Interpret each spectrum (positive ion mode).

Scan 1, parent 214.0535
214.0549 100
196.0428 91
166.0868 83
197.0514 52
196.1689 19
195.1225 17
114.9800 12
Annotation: Mass differences fit H2O to 196.0428. Fragments with one fitting formula: 166.0868 C9H12NO2+.

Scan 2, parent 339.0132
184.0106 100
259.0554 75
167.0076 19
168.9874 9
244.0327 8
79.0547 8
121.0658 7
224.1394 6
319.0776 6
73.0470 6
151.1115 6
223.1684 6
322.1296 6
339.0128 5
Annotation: Mass differences fit SO3 to 259.0554. Fragments with one fitting formula: 79.0547 C6H7+. Tentative formulas, best first: C9H11N2O10S+, score 0.09.

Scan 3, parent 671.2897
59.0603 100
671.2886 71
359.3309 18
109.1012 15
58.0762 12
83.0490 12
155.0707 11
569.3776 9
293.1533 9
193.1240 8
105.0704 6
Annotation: Fragments with one fitting formula: 155.0707 C8H11O3+, 109.1012 C8H13+, 105.0704 C8H9+, 83.0490 C5H7O+, 59.0603 C2H7N2+.

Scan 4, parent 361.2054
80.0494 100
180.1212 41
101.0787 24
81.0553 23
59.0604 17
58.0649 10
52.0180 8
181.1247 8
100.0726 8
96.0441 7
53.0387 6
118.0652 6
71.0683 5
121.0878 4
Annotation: Fragments with one fitting formula: 118.0652 C8H8N+, 80.0494 C5H6N+, 59.0604 C2H7N2+, 58.0649 C3H8N+, 53.0387 C4H5+, 52.0180 C3H2N+.

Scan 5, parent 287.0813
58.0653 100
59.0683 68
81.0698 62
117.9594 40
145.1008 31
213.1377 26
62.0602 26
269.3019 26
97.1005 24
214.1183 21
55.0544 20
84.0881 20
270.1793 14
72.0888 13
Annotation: Fragments with one fitting formula: 145.1008 C11H13+, 81.0698 C6H9+, 62.0602 C2H8NO+, 58.0653 C3H8N+, 55.0544 C4H7+.

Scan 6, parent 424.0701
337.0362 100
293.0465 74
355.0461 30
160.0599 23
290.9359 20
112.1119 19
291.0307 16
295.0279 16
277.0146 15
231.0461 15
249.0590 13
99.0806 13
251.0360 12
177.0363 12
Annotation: Mass differences fit C5H7NO3 to 295.0279. Fragments with one fitting formula: 112.1119 C7H14N+, 99.0806 C6H11O+. Tentative formulas, best first: C10H22N3O11S2+, score 0.36.

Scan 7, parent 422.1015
286.0264 100 C15H9ClNO3+
80.0493 67 C5H6N+
101.0786 20
81.0527 15
318.0513 15 C16H13ClNO4+
58.0653 13 C3H8N+
356.9631 12
370.2766 12
180.1209 11
53.9975 10 C2NO+
84.0813 10 C5H10N+
95.0856 8 C7H11+
202.0778 8
230.2478 7
Annotation: [M+H]+ of C20H20ClNO7, probably O-Des[2-aminoethyl]-O-carboxymethyl dehydroamlodipine, CCOC(=O)c1c(COCC(=O)O)nc(C)c(C(=O)OC)c1-c1ccccc1Cl. Likely class: Benzene and substituted derivatives. (p = 0.82).
Chance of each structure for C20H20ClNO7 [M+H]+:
  82% O-Des[2-aminoethyl]-O-carboxymethyl dehydroamlodipine, CCOC(=O)c1c(COCC(=O)O)nc(C)c(C(=O)OC)c1-c1ccccc1Cl
  18% other

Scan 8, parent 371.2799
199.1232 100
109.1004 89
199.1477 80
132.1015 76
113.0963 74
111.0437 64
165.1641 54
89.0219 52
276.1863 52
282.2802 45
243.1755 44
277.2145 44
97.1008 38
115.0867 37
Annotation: Fragments with one fitting formula: 165.1641 C12H21+, 115.0867 C5H11N2O+, 113.0963 C7H13O+, 109.1004 C8H13+, 97.1008 C7H13+.

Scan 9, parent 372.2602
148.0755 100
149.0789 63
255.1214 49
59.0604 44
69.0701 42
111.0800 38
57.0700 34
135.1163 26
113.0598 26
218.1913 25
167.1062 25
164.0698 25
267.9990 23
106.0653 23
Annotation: Fragments with one fitting formula: 135.1163 C10H15+, 113.0598 C6H9O2+, 106.0653 C7H8N+, 69.0701 C5H9+, 59.0604 C2H7N2+, 57.0700 C4H9+.

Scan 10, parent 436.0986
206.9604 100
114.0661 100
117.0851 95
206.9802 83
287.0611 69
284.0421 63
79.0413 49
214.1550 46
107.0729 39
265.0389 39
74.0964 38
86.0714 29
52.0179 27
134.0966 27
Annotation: Fragments with one fitting formula: 134.0966 C9H12N+, 114.0661 C4H8N3O+, 86.0714 C3H8N3+, 74.0964 C4H12N+, 52.0179 C3H2N+.

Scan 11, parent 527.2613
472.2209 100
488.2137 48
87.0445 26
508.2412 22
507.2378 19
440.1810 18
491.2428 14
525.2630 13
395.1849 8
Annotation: Fragments with one fitting formula: 87.0445 C4H7O2+. Tentative formulas, best first: C25H39N2O10+, score 0.14.

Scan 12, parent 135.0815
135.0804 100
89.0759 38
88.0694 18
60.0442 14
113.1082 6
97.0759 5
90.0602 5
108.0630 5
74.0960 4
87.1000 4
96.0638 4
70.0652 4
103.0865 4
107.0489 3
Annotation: Mass differences fit CH3NO to 90.0602, CH2O2 to 89.0759. Fragments with one fitting formula: 107.0489 C7H7O+, 74.0960 C4H12N+.

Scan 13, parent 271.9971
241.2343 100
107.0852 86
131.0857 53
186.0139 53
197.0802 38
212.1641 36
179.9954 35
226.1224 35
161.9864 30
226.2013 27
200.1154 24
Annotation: Unknown.

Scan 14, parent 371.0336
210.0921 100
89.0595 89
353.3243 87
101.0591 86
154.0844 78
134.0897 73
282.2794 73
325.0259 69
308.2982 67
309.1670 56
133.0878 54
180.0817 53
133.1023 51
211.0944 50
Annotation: Fragments with one fitting formula: 89.0595 C4H9O2+. Often a marker: 89.0595 (polyethylene glycol unit); isomers are possible.

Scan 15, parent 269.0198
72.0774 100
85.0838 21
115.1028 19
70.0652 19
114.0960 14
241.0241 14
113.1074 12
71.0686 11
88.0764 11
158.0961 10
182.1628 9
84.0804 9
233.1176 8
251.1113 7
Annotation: Mass differences fit CO to 241.0241.

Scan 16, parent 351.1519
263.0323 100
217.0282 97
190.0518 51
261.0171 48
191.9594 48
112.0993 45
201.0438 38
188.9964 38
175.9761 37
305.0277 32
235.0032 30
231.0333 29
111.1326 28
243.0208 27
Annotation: No confident match or formula.

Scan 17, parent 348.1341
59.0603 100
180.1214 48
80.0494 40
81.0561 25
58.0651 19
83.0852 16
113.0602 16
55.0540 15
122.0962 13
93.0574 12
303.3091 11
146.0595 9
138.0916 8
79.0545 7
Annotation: Fragments with one fitting formula: 138.0916 C8H12NO+, 122.0962 C8H12N+, 113.0602 C6H9O2+, 83.0852 C6H11+, 80.0494 C5H6N+, 79.0545 C6H7+, 59.0603 C2H7N2+, 58.0651 C3H8N+, 55.0540 C4H7+.

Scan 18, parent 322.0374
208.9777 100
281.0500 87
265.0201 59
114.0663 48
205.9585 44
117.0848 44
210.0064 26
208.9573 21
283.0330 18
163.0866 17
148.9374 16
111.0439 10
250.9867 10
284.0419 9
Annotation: Fragments with one fitting formula: 114.0663 C4H8N3O+, 111.0439 C6H7O2+.

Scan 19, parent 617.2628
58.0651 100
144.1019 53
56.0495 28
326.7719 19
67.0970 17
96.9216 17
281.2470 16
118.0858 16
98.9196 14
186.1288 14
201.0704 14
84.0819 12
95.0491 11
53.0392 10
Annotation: Fragments with one fitting formula: 144.1019 C7H14NO2+, 118.0858 C5H12NO2+, 95.0491 C6H7O+, 58.0651 C3H8N+, 56.0495 C3H6N+, 53.0392 C4H5+.

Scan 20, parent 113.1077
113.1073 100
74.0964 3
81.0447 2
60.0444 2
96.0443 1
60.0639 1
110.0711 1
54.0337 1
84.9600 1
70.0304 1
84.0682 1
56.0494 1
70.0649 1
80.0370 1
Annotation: Likely formula C6H12N2 ([M+H]+, ion C6H13N2+).

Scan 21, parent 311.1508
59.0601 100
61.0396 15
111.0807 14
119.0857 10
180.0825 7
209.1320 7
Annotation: Tentative formulas, best first: C17H19N4O2+, score 0.71. If right, neutral C17H18N4O2, [M+H]+. Assuming C17H19N4O2+: assigned ions: 119.0857 C9H11+, 111.0807 C7H11O+, 59.0601 C2H7N2+.

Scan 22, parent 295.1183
133.0650 100 C9H9O+
119.0856 78 C9H11+
59.0602 43
107.0856 26 C8H11+
97.0284 25 C5H5O2+
121.0926 23
85.0285 23 C4H5O2+
117.0696 21 C9H9+
90.0643 18
139.0873 17
127.0397 12 C6H7O3+
60.0639 12
104.0629 8
71.0129 6 C3H3O2+
Annotation: Best ion formula, uncertain: C15H19O6+. (p = 0.61).

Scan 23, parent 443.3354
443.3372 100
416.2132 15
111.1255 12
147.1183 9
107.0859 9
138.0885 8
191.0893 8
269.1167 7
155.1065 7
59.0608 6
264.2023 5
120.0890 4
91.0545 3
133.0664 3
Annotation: Fragments with one fitting formula: 155.1065 C9H15O2+, 107.0859 C8H11+, 91.0545 C7H7+, 59.0608 C2H7N2+. Often a marker: 91.0545 (benzyl or tropylium); isomers are possible.

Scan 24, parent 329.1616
59.0604 100 C2H7N2+
148.9252 17
286.2093 17
169.9659 14
268.2629 9
Annotation: Best ion formula, uncertain: C17H21N4O3+. (p = 0.54).

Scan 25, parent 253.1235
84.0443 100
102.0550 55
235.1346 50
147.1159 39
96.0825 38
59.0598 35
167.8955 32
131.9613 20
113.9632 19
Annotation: Fragments with one fitting formula: 102.0550 C4H8NO2+.

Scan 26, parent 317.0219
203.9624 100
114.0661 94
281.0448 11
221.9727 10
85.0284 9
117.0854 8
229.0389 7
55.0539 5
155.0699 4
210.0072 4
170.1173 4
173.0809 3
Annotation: Mass differences fit HCl to 281.0448. Fragments with one fitting formula: 114.0661 C4H8N3O+, 85.0284 C4H5O2+.

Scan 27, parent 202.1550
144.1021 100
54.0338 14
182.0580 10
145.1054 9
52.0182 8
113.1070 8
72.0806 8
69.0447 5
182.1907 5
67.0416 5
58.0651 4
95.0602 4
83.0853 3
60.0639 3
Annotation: Fragments with one fitting formula: 144.1021 C7H14NO2+, 113.1070 C6H13N2+, 72.0806 C4H10N+, 69.0447 C3H5N2+, 54.0338 C3H4N+, 52.0182 C3H2N+. Tentative formulas, best first: C9H20N3O2+, score 0.29.

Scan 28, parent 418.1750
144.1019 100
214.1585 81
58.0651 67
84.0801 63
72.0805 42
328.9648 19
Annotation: Fragments with one fitting formula: 144.1019 C7H14NO2+, 84.0801 C5H10N+, 72.0805 C4H10N+, 58.0651 C3H8N+. Often a marker: 84.0801 (lysine or pipecolate immonium); isomers are possible. Tentative formulas, best first: C15H32NO10S+, score 0.11.

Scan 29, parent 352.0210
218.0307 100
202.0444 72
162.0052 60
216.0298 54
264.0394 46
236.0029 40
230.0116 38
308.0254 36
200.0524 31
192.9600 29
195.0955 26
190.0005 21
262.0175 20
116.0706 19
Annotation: Fragments with one fitting formula: 116.0706 C5H10NO2+.
